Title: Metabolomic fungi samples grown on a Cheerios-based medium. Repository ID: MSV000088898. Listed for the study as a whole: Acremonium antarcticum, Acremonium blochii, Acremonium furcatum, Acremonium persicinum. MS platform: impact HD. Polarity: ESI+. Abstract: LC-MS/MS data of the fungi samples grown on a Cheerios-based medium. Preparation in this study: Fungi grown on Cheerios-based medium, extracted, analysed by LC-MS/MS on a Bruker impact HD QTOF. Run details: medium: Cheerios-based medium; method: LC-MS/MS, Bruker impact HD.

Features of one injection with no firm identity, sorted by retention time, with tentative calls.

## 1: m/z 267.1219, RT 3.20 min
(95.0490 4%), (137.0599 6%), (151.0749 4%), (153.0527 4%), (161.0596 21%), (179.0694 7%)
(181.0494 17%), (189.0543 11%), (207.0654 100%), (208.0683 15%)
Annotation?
Ion C14H19O5+, likely [M+H]+ of C14H18O5; structure open. This scan alone may not settle the call.
Candidates for C14H18O5 [M+H]+, with the chance of each: CCC(=O)C(C)C(=O)C(C)c1cc(O)c(C)c(=O)o1 (in silico): 15% | none of these: 85%
Peak formulas, by exact mass: m/z 161.0596 C10H9O2+ loss of C4H10O3 | m/z 179.0694 C10H11O3+ loss of C4H8O2 | m/z 181.0494 C9H9O4+ loss of C5H10O | m/z 189.0543 C11H9O3+ loss of C3H10O2 | m/z 207.0654 C11H11O4+ loss of C3H8O

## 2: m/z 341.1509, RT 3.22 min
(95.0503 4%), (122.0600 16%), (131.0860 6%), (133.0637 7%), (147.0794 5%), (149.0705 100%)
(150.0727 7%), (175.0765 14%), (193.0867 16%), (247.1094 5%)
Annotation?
Small ions: 131.0860 C10H11+, 122.0600 C7H8NO+. Formula: undetermined. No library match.

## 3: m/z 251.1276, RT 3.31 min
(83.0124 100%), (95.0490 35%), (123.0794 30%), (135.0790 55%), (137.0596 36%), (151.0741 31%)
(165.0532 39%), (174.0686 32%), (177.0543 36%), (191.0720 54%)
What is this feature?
Ion C14H19O4+, likely [M+H]+ of C14H18O4; structure open.
Peak formulas, by exact mass: m/z 83.0124 C4H3O2+ loss of C10H16O2 | m/z 95.0490 C6H7O+ loss of C8H12O3 | m/z 151.0741 C9H11O2+ loss of C5H8O2 | m/z 165.0532 C9H9O3+ loss of C5H10O | m/z 177.0543 C10H9O3+ loss of C4H10O

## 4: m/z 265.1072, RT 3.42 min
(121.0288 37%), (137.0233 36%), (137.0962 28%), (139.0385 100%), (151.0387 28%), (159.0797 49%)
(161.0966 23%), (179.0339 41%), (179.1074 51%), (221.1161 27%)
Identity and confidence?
Ion C14H17O5+, likely [M+H]+ of C14H16O5; structure open.
Candidates for C14H16O5 [M+H]+, with the chance of each: epoxysorbicillinol, CC=CC=CC(=O)C12OC1C(C)(O)C(=O)C(C)=C2O: 8% | Oxosorbicillinol (tautomer), CC=CC=CC(O)=C1C(=O)C(C)(O)C(=O)C(C)=C1O: 5% | none of these: 87%
Peak formulas, by exact mass: m/z 121.0288 C7H5O2+ loss of C7H12O3 | m/z 137.0233 C7H5O3+ loss of C7H12O2 | m/z 137.0962 C9H13O+ loss of C5H4O4 | m/z 139.0385 C7H7O3+ loss of C7H10O2 | m/z 151.0387 C8H7O3+ loss of C6H10O2 | m/z 159.0797 C11H11O+ loss of C3H6O4 | m/z 161.0966 C11H13O+ loss of C3H4O4 | m/z 179.0339 C9H7O4+ loss of C5H10O | m/z 221.1161 C13H17O3+ loss of CO2

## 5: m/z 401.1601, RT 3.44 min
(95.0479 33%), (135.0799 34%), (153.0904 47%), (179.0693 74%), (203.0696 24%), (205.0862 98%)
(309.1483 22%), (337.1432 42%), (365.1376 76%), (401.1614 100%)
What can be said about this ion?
Precursor loses 2 H2O to 365.1376, CH2O2 + H2O to 337.1432. Ranked ion formulas (unconfirmed): C20H22FN4O4+ (score 0.62, explains 100%); C23H21N4O3+ (score 0.28, explains 92%). The first would be C20H21FN4O4 as [M+H]+. Assuming C20H22FN4O4+: assigned ions: 203.0696 C12H11O3+, 179.0693 C10H11O3+, 153.0904 C9H13O2+, 135.0799 C9H11O+. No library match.

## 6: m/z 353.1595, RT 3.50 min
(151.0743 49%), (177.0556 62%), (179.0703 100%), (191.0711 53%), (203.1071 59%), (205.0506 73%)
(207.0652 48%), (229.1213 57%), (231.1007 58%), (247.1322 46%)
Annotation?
Ion C18H25O7+, likely [M+H]+ of C18H24O7; structure open.
Peak formulas, by exact mass: m/z 151.0743 C9H11O2+ | m/z 179.0703 C10H11O3+ loss of C8H14O4 | m/z 203.1071 C13H15O2+ loss of C5H10O5 | m/z 207.0652 C11H11O4+ loss of C7H14O3 | m/z 229.1213 C15H17O2+ loss of C3H8O5 | m/z 231.1007 C14H15O3+ loss of C4H10O4 | m/z 247.1322 C15H19O3+ loss of C3H6O4

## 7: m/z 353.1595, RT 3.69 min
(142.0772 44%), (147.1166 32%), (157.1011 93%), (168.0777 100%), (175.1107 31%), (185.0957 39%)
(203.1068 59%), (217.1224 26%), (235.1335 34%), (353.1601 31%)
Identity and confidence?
Ion formula probably C18H25O7+.
Peak formulas, by exact mass: m/z 142.0772 C11H10+• | m/z 147.1166 C11H15+ | m/z 157.1011 C12H13+ loss of C6H12O7 | m/z 168.0777 C9H12O3+• | m/z 175.1107 C12H15O+ loss of C6H10O6 | m/z 185.0957 C13H13O+ loss of C5H12O6 | m/z 203.1068 C13H15O2+ loss of C5H10O5 | m/z 217.1224 C14H17O2+ loss of C4H8O5 | m/z 235.1335 C14H19O3+ loss of C4H6O4 | m/z 353.1601 C18H25O7+ (precursor)

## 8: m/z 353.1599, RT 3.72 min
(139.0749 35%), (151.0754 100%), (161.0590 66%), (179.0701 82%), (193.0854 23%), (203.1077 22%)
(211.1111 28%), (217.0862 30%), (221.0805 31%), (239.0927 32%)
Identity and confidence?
Ion C18H25O7+, likely [M+H]+ of C18H24O7; structure open.
Peak formulas, by exact mass: m/z 139.0749 C8H11O2+ | m/z 151.0754 C9H11O2+ | m/z 161.0590 C10H9O2+ loss of C8H16O5 | m/z 179.0701 C10H11O3+ loss of C8H14O4 | m/z 193.0854 C11H13O3+ loss of C7H12O4 | m/z 211.1111 C15H15O+ loss of C3H10O6 | m/z 217.0862 C13H13O3+ loss of C5H12O4 | m/z 221.0805 C12H13O4+ loss of C6H12O3

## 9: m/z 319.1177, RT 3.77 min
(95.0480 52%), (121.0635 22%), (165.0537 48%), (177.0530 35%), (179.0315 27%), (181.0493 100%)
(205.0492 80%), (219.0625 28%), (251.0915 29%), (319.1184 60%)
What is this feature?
Ion C17H19O6+, likely [M+H]+ of C17H18O6; structure open.
Candidates for C17H18O6 [M+H]+, with the chance of each: Dechlorogriseofulvin, COC1=CC(=O)CC(C)C12Oc1cc(OC)cc(OC)c1C2=O: 22% | COC1=CC(=O)C2(Oc3cc(OC)cc(OC)c3C2=O)C(C)C1: 18% | none of these: 60%
Peak formulas, by exact mass: m/z 95.0480 C6H7O+ | m/z 165.0537 C9H9O3+ loss of C8H10O3 | m/z 181.0493 C9H9O4+ loss of C8H10O2 | m/z 205.0492 C11H9O4+ loss of C6H10O2 | m/z 251.0915 C13H15O5+ loss of C4H4O | m/z 319.1184 C17H19O6+ (precursor)

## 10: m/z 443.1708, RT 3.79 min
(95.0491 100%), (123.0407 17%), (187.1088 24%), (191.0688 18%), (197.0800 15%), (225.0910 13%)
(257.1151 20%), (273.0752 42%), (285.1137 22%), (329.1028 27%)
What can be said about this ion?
Ion C24H27O8+, likely [M+H]+ of C24H26O8; structure open. This scan alone may not settle the call.
Peak formulas, by exact mass: m/z 95.0491 C6H7O+ | m/z 191.0688 C11H11O3+ | m/z 197.0800 C10H13O4+ | m/z 225.0910 C15H13O2+ | m/z 257.1151 C16H17O3+ loss of C8H10O5 | m/z 273.0752 C15H13O5+ loss of C9H14O3 | m/z 329.1028 C18H17O6+ loss of C6H10O2

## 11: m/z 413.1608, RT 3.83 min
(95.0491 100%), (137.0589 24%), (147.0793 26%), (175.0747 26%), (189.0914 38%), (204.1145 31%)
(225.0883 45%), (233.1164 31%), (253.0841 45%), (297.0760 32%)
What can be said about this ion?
Ranked ion formulas (unconfirmed): C24H21N4O3+ (score 0.56, explains 91%). Assuming C24H21N4O3+: fragment formulas: 189.0914 C12H13O2+, 175.0747 C11H11O2+, 147.0793 C10H11O+, 95.0491 C6H7O+. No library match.

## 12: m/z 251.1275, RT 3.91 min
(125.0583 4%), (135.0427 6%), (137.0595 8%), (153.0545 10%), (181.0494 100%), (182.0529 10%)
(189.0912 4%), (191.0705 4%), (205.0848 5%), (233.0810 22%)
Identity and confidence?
Ion C14H19O4+, likely [M+H]+ of C14H18O4; structure open.
Peak formulas, by exact mass: m/z 153.0545 C8H9O3+ loss of C6H10O | m/z 181.0494 C9H9O4+ loss of C5H10 | m/z 189.0912 C12H13O2+ loss of C2H6O2 | m/z 205.0848 C12H13O3+ loss of C2H6O

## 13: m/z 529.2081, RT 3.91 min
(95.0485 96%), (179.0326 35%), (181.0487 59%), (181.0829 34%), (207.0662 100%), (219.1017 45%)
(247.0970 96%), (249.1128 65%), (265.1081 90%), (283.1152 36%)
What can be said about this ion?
Ion formula probably C28H33O10+. Another ion of the same compound would help confirm this.

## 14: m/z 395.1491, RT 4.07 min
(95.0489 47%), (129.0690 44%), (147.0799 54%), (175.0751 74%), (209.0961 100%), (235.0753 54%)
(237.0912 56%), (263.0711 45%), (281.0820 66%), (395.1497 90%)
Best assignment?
Ion formula probably C23H23O6+.
Peak formulas, by exact mass: m/z 95.0489 C6H7O+ | m/z 129.0690 C10H9+ | m/z 147.0799 C10H11O+ | m/z 175.0751 C11H11O2+ | m/z 209.0961 C15H13O+ loss of C8H10O5 | m/z 235.0753 C16H11O2+ loss of C7H12O4 | m/z 237.0912 C16H13O2+ loss of C7H10O4 | m/z 263.0711 C17H11O3+ loss of C6H12O3 | m/z 395.1497 C23H23O6+ (precursor)

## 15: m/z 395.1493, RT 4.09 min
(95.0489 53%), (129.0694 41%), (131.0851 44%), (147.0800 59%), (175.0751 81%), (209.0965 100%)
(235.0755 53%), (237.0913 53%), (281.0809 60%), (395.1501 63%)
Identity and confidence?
Ion formula probably C23H23O6+.
Peak formulas, by exact mass: m/z 95.0489 C6H7O+ | m/z 129.0694 C10H9+ | m/z 131.0851 C10H11+ | m/z 147.0800 C10H11O+ | m/z 175.0751 C11H11O2+ | m/z 209.0965 C15H13O+ loss of C8H10O5 | m/z 235.0755 C16H11O2+ loss of C7H12O4 | m/z 237.0913 C16H13O2+ loss of C7H10O4 | m/z 281.0809 C17H13O4+ loss of C6H10O2 | m/z 395.1501 C23H23O6+ (precursor)

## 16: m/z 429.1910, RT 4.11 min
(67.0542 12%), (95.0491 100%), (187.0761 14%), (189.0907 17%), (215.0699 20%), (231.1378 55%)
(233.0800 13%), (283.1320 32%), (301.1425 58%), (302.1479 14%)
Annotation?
Ion formula probably C24H29O7+.
Peak formulas, by exact mass: m/z 67.0542 C5H7+ | m/z 95.0491 C6H7O+ | m/z 189.0907 C12H13O2+ | m/z 215.0699 C13H11O3+ | m/z 231.1378 C15H19O2+ loss of C9H10O5 | m/z 233.0800 C13H13O4+ loss of C11H16O3 | m/z 283.1320 C18H19O3+ loss of C6H10O4 | m/z 301.1425 C18H21O4+ loss of C6H8O3

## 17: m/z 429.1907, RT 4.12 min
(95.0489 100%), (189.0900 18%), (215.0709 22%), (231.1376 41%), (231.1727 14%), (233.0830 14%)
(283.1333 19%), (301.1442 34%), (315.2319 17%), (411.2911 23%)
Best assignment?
Ion formula probably C24H29O7+.
Peak formulas, by exact mass: m/z 95.0489 C6H7O+ | m/z 189.0900 C12H13O2+ | m/z 215.0709 C13H11O3+ | m/z 231.1376 C15H19O2+ loss of C9H10O5 | m/z 231.1727 C16H23O+ loss of C8H6O6 | m/z 283.1333 C18H19O3+ loss of C6H10O4 | m/z 301.1442 C18H21O4+ loss of C6H8O3

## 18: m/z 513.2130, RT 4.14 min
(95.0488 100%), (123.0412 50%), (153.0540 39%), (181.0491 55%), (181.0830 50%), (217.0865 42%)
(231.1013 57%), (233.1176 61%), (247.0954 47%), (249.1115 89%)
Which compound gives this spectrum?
Ion formula probably C28H33O9+.
Peak formulas, by exact mass: m/z 95.0488 C6H7O+ | m/z 153.0540 C8H9O3+ | m/z 181.0491 C9H9O4+ | m/z 217.0865 C13H13O3+ | m/z 231.1013 C14H15O3+ | m/z 233.1176 C14H17O3+ | m/z 247.0954 C14H15O4+ | m/z 249.1115 C14H17O4+

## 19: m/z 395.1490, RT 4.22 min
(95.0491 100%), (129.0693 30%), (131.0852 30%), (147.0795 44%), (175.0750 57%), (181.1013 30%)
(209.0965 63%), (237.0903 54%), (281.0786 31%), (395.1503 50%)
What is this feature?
Ion formula probably C23H23O6+.
Peak formulas, by exact mass: m/z 95.0491 C6H7O+ | m/z 129.0693 C10H9+ | m/z 131.0852 C10H11+ | m/z 147.0795 C10H11O+ | m/z 175.0750 C11H11O2+ | m/z 181.1013 C14H13+ | m/z 209.0965 C15H13O+ loss of C8H10O5 | m/z 237.0903 C16H13O2+ loss of C7H10O4 | m/z 281.0786 C17H13O4+ loss of C6H10O2 | m/z 395.1503 C23H23O6+ (precursor)

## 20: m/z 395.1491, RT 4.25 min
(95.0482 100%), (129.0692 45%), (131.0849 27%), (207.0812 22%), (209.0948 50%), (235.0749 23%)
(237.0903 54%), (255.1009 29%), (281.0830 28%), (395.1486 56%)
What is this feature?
Ion formula probably C23H23O6+.
Peak formulas, by exact mass: m/z 95.0482 C6H7O+ | m/z 129.0692 C10H9+ | m/z 131.0849 C10H11+ | m/z 207.0812 C15H11O+ loss of C8H12O5 | m/z 209.0948 C15H13O+ loss of C8H10O5 | m/z 235.0749 C16H11O2+ loss of C7H12O4 | m/z 237.0903 C16H13O2+ loss of C7H10O4 | m/z 255.1009 C16H15O3+ loss of C7H8O3 | m/z 395.1486 C23H23O6+ (precursor)

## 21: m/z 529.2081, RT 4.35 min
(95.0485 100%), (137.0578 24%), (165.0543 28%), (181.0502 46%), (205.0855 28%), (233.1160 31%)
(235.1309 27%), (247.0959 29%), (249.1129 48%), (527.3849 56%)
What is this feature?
Ion formula probably C28H33O10+.
Peak formulas, by exact mass: m/z 95.0485 C6H7O+ | m/z 165.0543 C9H9O3+ | m/z 205.0855 C12H13O3+ | m/z 233.1160 C14H17O3+ | m/z 235.1309 C14H19O3+ | m/z 247.0959 C14H15O4+ | m/z 249.1129 C14H17O4+

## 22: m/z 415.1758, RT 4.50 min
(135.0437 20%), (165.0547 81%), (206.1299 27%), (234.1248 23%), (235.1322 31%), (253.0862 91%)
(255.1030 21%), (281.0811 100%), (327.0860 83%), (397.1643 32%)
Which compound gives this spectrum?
Ion C23H27O7+, likely [M+H]+ of C23H26O7; structure open.
Peak formulas, by exact mass: m/z 135.0437 C8H7O2+ | m/z 165.0547 C9H9O3+ | m/z 206.1299 C13H18O2+• | m/z 234.1248 C14H18O3+• | m/z 235.1322 C14H19O3+ loss of C9H8O4 | m/z 253.0862 C16H13O3+ loss of C7H14O4 | m/z 281.0811 C17H13O4+ loss of C6H14O3 | m/z 327.0860 C18H15O6+ loss of C5H12O | m/z 397.1643 C23H25O6+ loss of H2O

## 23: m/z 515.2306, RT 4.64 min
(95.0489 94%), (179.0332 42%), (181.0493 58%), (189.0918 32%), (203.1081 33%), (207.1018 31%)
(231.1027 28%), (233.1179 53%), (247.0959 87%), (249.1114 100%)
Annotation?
Ion formula probably C28H35O9+.
Candidates for C28H34O9 [M+H]+, with the chance of each: CC=CC=CC(O)=C1C(=O)C(C)=C(O)C2(C)OC3(O)C(C)(O)C(=O)C(C(=O)CCC=CC)=C(O)C3(C)C12: 29% | none of these: 71%
Peak formulas, by exact mass: m/z 95.0489 C6H7O+ | m/z 179.0332 C9H7O4+ | m/z 181.0493 C9H9O4+ | m/z 207.1018 C12H15O3+ | m/z 233.1179 C14H17O3+ | m/z 247.0959 C14H15O4+ | m/z 249.1114 C14H17O4+

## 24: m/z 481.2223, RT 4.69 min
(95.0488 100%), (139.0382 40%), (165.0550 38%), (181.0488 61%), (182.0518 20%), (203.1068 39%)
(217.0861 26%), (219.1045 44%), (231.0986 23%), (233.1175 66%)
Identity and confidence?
The ion is C28H33O7+. This scan alone may not settle the call.
Peak formulas, by exact mass: m/z 95.0488 C6H7O+ | m/z 139.0382 C7H7O3+ | m/z 165.0550 C9H9O3+ | m/z 181.0488 C9H9O4+ | m/z 203.1068 C13H15O2+ | m/z 217.0861 C13H13O3+ | m/z 233.1175 C14H17O3+

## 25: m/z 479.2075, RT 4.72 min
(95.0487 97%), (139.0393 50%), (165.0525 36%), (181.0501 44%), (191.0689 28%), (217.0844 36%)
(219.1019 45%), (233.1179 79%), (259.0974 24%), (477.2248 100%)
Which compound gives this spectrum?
Ion formula probably C28H31O7+. This scan alone may not settle the call.
Candidates for C28H32O8 [M+H-H2O]+, with the chance of each: bisorbibutenolide, CC=CC=CC(=O)C1C(C2(C)OC(=O)C(C)=C2O)C2C(=C(O)C=CC=CC)C(=O)C1(C)C(=O)C2(C)O: 11% | none of these: 89%
Peak formulas, by exact mass: m/z 95.0487 C6H7O+ | m/z 139.0393 C7H7O3+ | m/z 181.0501 C9H9O4+ | m/z 191.0689 C11H11O3+ | m/z 217.0844 C13H13O3+ | m/z 219.1019 C13H15O3+ | m/z 233.1179 C14H17O3+

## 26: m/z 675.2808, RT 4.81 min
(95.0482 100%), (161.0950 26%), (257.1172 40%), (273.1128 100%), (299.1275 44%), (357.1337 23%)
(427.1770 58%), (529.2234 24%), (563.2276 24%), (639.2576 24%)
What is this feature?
Ion C38H43O11+, likely [M+H]+ of C38H42O11; structure open.
Peak formulas, by exact mass: m/z 95.0482 C6H7O+ | m/z 161.0950 C11H13O+ | m/z 257.1172 C16H17O3+ | m/z 273.1128 C16H17O4+ | m/z 299.1275 C18H19O4+ | m/z 357.1337 C20H21O6+ | m/z 529.2234 C32H33O7+ loss of C6H10O4 | m/z 563.2276 C32H35O9+ loss of C6H8O2 | m/z 639.2576 C38H39O9+ loss of 2 H2O

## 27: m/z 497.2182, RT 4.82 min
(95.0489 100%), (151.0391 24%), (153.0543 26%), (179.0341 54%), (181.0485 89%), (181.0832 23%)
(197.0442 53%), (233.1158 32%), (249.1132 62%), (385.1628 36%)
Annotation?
Ion formula probably C28H33O8+.
Peak formulas, by exact mass: m/z 95.0489 C6H7O+ | m/z 151.0391 C8H7O3+ | m/z 153.0543 C8H9O3+ | m/z 179.0341 C9H7O4+ | m/z 181.0485 C9H9O4+ | m/z 197.0442 C9H9O5+ | m/z 233.1158 C14H17O3+ | m/z 385.1628 C22H25O6+ loss of C6H8O2

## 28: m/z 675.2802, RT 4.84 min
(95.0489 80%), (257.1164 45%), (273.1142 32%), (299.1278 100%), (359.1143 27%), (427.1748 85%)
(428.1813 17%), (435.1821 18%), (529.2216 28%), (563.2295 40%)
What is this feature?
Ion C38H43O11+, likely [M+H]+ of C38H42O11; structure open.
Peak formulas, by exact mass: m/z 95.0489 C6H7O+ | m/z 257.1164 C16H17O3+ | m/z 299.1278 C18H19O4+ | m/z 427.1748 C24H27O7+ | m/z 428.1813 C24H28O7+• | m/z 529.2216 C32H33O7+ loss of C6H10O4 | m/z 563.2295 C32H35O9+ loss of C6H8O2

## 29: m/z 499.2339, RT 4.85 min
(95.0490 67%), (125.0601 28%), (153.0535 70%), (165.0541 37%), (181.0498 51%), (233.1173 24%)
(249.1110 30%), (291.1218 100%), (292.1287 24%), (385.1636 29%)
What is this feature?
Ion formula probably C28H35O8+.
Peak formulas, by exact mass: m/z 95.0490 C6H7O+ | m/z 125.0601 C7H9O2+ | m/z 153.0535 C8H9O3+ | m/z 165.0541 C9H9O3+ | m/z 181.0498 C9H9O4+ | m/z 233.1173 C14H17O3+ | m/z 249.1110 C14H17O4+ | m/z 291.1218 C16H19O5+ | m/z 292.1287 C16H20O5+• | m/z 385.1636 C22H25O6+ loss of C6H10O2

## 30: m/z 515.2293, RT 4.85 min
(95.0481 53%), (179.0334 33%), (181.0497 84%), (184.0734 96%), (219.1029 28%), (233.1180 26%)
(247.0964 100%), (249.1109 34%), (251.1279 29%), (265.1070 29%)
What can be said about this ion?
Formula: undetermined. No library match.

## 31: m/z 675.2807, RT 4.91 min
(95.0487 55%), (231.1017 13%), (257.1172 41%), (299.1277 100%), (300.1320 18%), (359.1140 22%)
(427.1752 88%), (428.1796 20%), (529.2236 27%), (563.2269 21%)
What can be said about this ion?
Ion C38H43O11+, likely [M+H]+ of C38H42O11; structure open.
Peak formulas, by exact mass: m/z 95.0487 C6H7O+ | m/z 231.1017 C14H15O3+ | m/z 257.1172 C16H17O3+ | m/z 299.1277 C18H19O4+ | m/z 427.1752 C24H27O7+ | m/z 529.2236 C32H33O7+ loss of C6H10O4 | m/z 563.2269 C32H35O9+ loss of C6H8O2

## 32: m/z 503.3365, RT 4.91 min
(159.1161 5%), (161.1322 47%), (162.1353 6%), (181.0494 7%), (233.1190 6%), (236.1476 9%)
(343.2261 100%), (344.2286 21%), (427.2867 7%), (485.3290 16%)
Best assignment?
Ion formula probably C30H47O6+.
Peak formulas, by exact mass: m/z 159.1161 C12H15+ | m/z 161.1322 C12H17+ | m/z 181.0494 C9H9O4+ | m/z 343.2261 C22H31O3+ loss of C8H16O3

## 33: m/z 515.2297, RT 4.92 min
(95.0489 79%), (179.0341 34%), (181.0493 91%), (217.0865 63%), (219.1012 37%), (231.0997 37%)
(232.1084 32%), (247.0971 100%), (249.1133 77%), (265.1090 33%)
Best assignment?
Ion formula probably C28H35O9+.
Candidates for C28H34O9 [M+H]+, with the chance of each: CC=CC=CC(O)=C1C(=O)C(C)=C(O)C2(C)OC3(O)C(C)(O)C(=O)C(C(=O)CCC=CC)=C(O)C3(C)C12: 29% | none of these: 71%
Peak formulas, by exact mass: m/z 95.0489 C6H7O+ | m/z 179.0341 C9H7O4+ | m/z 181.0493 C9H9O4+ | m/z 217.0865 C13H13O3+ | m/z 219.1012 C13H15O3+ | m/z 231.0997 C14H15O3+ | m/z 232.1084 C14H16O3+• | m/z 247.0971 C14H15O4+

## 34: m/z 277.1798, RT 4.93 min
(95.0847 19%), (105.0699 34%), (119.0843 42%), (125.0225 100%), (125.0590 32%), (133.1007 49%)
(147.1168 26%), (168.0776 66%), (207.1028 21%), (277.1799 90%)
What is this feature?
Ion C17H25O3+, likely [M+H]+ of C17H24O3; structure open. Likely class: Pyrans.
Candidates for C17H24O3 [M+H]+, with the chance of each: Acrepyrone A, CC=C(C)CC(C)=CC(C)c1cc(=O)c(C)c(OC)o1: 11% | CCC(C)C=C(C)C=C(C)c1oc(=O)cc(OC)c1C (in silico): 3% | none of these: 86%
Peak formulas, by exact mass: m/z 95.0847 C7H11+ loss of C10H14O3 | m/z 105.0699 C8H9+ loss of C9H16O3 | m/z 119.0843 C9H11+ loss of C8H14O3 | m/z 125.0225 C6H5O3+ loss of C11H20 | m/z 125.0590 C7H9O2+ loss of C10H16O | m/z 133.1007 C10H13+ loss of C7H12O3 | m/z 147.1168 C11H15+ loss of C6H10O3 | m/z 168.0776 C9H12O3+• | m/z 277.1799 C17H25O3+ (precursor)
